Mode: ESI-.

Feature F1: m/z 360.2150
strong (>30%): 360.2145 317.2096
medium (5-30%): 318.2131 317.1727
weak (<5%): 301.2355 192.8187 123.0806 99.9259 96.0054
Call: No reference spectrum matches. No confident formula. Neutral losses: HNCO to 317.2096. CE 27.5.

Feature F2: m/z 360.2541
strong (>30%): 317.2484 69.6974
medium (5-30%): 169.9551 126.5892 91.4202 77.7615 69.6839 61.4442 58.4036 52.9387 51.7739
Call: C22H34NO3-; most likely C22H35NO3 as [M-H]-. No structure assigned. Some main peaks are unassigned, so the spectrum may be mixed. CE 27.5.

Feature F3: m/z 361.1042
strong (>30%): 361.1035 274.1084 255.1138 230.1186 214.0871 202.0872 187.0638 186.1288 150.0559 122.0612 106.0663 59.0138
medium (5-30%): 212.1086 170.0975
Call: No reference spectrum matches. Tentative formulas, best first: C17H17N2O7- (100% of fragment height). Top candidate: [M-H]- of C17H18N2O7. Under C17H17N2O7-: fragments: 274.1084 C15H16NO4-, 255.1138 C15H15N2O2-, 230.1186 C14H16NO2-, 214.0871 C13H12NO2-, 212.1086 C14H14NO-, 202.0872 C12H12NO2-, 170.0975 C12H12N-, 150.0559 C8H8NO2-, 122.0612 C7H8NO-, 106.0663 C7H8N-, 59.0138 C2H3O2-. CE 27.5.

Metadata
Study organism: Ardisia japonica
Acquired on: Q Exactive
Data set: Reference metabolome of Ardisia japonica, several tissues, redundant spectra removed
